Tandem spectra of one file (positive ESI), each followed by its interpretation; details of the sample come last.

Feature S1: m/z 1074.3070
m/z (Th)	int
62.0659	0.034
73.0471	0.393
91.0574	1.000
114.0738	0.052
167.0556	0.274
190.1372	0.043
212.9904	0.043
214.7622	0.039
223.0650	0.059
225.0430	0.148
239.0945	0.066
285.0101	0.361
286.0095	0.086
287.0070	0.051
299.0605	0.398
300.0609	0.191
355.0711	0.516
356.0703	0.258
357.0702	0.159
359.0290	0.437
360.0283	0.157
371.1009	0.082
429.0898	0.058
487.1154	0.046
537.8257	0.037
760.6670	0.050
Likely siloxane background ion. Confidence 0.95. Elutes at 3.0 min.

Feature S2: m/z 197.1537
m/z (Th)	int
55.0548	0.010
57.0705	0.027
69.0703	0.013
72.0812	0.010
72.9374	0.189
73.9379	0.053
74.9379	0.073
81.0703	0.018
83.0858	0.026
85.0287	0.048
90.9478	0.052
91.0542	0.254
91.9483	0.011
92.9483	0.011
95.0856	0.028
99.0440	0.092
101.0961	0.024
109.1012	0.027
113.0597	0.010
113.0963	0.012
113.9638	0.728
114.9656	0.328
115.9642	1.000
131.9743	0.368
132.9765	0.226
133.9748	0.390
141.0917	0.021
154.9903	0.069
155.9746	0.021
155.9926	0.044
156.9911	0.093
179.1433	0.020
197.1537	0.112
Tentative composition C12H21O2+. Some main peaks are unassigned, so the spectrum may be mixed. Elutes at 2.6 min.

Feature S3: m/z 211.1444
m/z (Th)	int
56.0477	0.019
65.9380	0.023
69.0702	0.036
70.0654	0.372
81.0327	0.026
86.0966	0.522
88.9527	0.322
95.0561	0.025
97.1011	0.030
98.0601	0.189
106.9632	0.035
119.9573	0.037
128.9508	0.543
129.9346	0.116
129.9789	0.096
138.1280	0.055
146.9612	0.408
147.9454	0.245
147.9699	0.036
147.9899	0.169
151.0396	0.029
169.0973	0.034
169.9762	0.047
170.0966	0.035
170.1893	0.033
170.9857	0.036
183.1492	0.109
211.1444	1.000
Ion formula C11H19N2O2+; adduct and structure open. Elutes at 2.2 min.

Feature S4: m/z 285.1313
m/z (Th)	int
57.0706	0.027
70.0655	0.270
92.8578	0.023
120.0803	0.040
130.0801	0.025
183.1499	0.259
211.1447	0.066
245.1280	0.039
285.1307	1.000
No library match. No confident formula. By mass alone: 120.0803 C8H10N+, 70.0655 C4H8N+. Possible markers: 70.0655 (proline immonium). Elutes at 2.1 min.

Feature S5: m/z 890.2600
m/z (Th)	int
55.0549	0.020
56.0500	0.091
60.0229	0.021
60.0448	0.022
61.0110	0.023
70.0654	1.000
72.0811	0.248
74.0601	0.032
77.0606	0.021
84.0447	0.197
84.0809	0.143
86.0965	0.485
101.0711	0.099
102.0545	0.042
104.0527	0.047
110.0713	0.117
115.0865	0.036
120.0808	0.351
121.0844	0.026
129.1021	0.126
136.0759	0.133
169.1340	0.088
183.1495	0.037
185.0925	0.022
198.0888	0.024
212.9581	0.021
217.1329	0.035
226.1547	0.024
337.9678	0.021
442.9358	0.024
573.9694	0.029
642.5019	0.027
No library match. No confident formula. By mass alone: 169.1340 C9H17N2O+, 136.0759 C8H10NO+, 129.1021 C6H13N2O+, 120.0808 C8H10N+, 110.0713 C5H8N3+, 101.0711 C4H9N2O+, 86.0965 C5H12N+, 84.0809 C5H10N+, 84.0447 C4H6NO+, 72.0811 C4H10N+, 70.0654 C4H8N+, 56.0500 C3H6N+. Possible markers: 120.0808 (phenylalanine immonium), 86.0965 (leucine or isoleucine immonium), 84.0447 (glutamate or glutamine fragment). Elutes at 2.2 min.

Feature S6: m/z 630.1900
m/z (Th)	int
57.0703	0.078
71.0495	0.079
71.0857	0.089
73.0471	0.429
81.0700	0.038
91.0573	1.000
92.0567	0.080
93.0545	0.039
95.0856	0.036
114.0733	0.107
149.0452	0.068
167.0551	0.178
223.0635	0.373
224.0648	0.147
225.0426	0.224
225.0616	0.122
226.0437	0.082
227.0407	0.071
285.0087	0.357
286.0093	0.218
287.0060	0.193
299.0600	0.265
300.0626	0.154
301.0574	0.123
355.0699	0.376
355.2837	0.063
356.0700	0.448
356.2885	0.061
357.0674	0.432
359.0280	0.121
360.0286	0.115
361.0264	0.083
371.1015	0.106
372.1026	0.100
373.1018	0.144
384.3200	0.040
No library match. No confident formula. By mass alone: 71.0857 C5H11+, 71.0495 C4H7O+, 57.0703 C4H9+. Elutes at 3.0 min.

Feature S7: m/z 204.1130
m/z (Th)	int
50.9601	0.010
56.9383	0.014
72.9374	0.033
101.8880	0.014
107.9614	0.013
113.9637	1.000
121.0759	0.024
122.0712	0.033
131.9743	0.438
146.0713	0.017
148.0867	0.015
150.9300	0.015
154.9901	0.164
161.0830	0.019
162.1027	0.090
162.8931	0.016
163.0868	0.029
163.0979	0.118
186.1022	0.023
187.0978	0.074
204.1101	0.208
Tentative composition C11H14N3O+. The call may need more than this one scan. Some main peaks are unassigned, so the spectrum may be mixed. Elutes at 3.0 min.

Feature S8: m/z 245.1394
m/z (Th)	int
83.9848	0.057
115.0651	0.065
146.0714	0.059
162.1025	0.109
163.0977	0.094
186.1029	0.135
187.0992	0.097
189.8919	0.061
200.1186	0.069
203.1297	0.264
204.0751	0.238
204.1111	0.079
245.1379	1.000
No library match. No confident formula. Precursor loses C2H2O to 203.1297, CH3NO to 200.1186. By mass alone: 163.0977 C8H11N4+, 162.1025 C9H12N3+, 146.0714 C8H8N3+. Elutes at 3.1 min.

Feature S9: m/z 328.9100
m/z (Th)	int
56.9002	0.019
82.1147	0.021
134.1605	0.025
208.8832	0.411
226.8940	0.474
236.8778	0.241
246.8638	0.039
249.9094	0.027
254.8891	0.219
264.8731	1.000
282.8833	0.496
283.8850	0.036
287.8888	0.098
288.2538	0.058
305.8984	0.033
Likely inorganic or metal-containing ion. Confidence 0.80. Elutes at 2.3 min.

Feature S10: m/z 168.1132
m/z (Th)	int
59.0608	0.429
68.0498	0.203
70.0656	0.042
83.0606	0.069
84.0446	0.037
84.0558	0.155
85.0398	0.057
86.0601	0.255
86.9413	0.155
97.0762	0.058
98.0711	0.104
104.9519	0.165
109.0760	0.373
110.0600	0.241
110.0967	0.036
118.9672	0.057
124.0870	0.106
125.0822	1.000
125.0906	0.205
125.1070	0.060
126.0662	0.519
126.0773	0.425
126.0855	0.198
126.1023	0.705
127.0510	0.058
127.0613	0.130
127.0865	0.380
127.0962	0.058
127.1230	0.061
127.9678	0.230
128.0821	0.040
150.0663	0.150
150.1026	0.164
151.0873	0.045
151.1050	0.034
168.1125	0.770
Ion formula C8H14N3O+; adduct and structure open. Confidence 0.96. Elutes at 3.2 min.
Annotated peaks: 168.1125 C8H14N3O+ (precursor) | 151.0873 C8H11N2O+ | 150.1026 C8H12N3+ | 128.0821 C5H10N3O+ | 127.0865 C6H11N2O+ | 126.1023 C6H12N3+ | 126.0662 C5H8N3O+ | 125.1070 C7H13N2+ | 124.0870 C6H10N3+ | 110.0600 C6H8NO+ | 109.0760 C6H9N2+ | 98.0711 C4H8N3+ | 97.0762 C5H9N2+ | 86.0601 C4H8NO+ | 85.0398 C3H5N2O+ | 84.0558 C3H6N3+ | 83.0606 C4H7N2+ | 70.0656 C4H8N+ | 68.0498 C4H6N+ | 59.0608 C2H7N2+

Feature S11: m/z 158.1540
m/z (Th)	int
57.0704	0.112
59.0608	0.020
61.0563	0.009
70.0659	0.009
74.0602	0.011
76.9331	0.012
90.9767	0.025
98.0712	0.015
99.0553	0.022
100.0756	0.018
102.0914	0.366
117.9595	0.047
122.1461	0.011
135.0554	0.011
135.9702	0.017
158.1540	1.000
C9H20NO+; most likely C9H19NO as [M+H]+. No structure assigned. This scan alone may not settle the call. Confidence 0.87. Elutes at 3.0 min.
Annotated peaks: 158.1540 C9H20NO+ (precursor) | 102.0914 C5H12NO+ | 100.0756 C5H10NO+ | 57.0704 C4H9+

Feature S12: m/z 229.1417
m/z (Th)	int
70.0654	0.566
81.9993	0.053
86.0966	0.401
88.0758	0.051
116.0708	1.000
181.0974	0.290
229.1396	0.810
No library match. No confident formula. By mass alone: 86.0966 C5H12N+, 70.0654 C4H8N+. Possible markers: 86.0966 (leucine or isoleucine immonium), 70.0654 (proline immonium). Elutes at 2.2 min.

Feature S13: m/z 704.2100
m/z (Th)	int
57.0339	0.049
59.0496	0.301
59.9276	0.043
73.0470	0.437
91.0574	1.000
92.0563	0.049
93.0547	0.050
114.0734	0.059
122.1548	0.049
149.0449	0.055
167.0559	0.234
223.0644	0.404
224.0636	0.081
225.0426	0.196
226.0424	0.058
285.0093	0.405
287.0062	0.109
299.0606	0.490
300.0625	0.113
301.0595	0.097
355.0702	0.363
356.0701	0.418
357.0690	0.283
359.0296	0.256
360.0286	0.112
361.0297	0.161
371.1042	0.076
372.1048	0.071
Likely siloxane background ion. Confidence 0.95. Elutes at 3.2 min.

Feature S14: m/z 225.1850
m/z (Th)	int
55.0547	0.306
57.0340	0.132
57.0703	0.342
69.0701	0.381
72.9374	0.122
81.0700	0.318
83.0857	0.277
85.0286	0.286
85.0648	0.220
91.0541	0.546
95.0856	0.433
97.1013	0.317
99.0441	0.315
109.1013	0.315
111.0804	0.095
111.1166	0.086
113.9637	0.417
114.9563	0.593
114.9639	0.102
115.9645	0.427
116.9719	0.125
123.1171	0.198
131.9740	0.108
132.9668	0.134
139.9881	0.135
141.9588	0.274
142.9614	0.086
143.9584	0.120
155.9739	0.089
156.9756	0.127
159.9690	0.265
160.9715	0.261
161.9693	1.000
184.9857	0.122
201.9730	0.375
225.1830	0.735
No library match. No confident formula. By mass alone: 123.1171 C9H15+, 111.1166 C8H15+, 111.0804 C7H11O+, 109.1013 C8H13+, 99.0441 C5H7O2+, 97.1013 C7H13+, 95.0856 C7H11+, 85.0648 C5H9O+, 85.0286 C4H5O2+, 83.0857 C6H11+, 81.0700 C6H9+, 69.0701 C5H9+, 57.0703 C4H9+, 57.0340 C3H5O+, 55.0547 C4H7+. Elutes at 2.7 min.

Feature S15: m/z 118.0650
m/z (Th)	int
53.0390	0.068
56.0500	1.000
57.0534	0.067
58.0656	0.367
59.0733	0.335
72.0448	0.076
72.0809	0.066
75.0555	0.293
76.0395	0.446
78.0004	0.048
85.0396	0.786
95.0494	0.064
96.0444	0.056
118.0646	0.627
Tentative composition C8H8N+. Elutes at 3.1 min.

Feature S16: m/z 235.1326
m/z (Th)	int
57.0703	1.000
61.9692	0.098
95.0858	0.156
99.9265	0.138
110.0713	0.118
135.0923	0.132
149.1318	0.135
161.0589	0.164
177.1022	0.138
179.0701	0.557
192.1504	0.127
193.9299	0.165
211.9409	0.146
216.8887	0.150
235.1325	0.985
Tentative composition C14H19O3+. Confidence 0.88. Elutes at 2.5 min.
Annotated peaks: 235.1325 C14H19O3+ (precursor) | 179.0701 C10H11O3+ | 161.0589 C10H9O2+ | 149.1318 C11H17+ | 95.0858 C7H11+ | 57.0703 C4H9+
Chance of each structure for C14H18O3 [M+H]+: 7-tert-butyl-5,8-dihydroxy-3,4-dihydro-2H-naphthalen-1-one, CC(C)(C)c1cc(O)c2c(c1O)C(=O)CCC2 (0.11) | not listed (0.89)

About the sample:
Mass spectrometer: Q Exactive
Method: C18 RP-UHPLC positive, Q Exactive
Run type: blank
Project: cheese cultures - Jan 2018
Keywords: cheese, bacteria, fungi, untargeted
MassIVE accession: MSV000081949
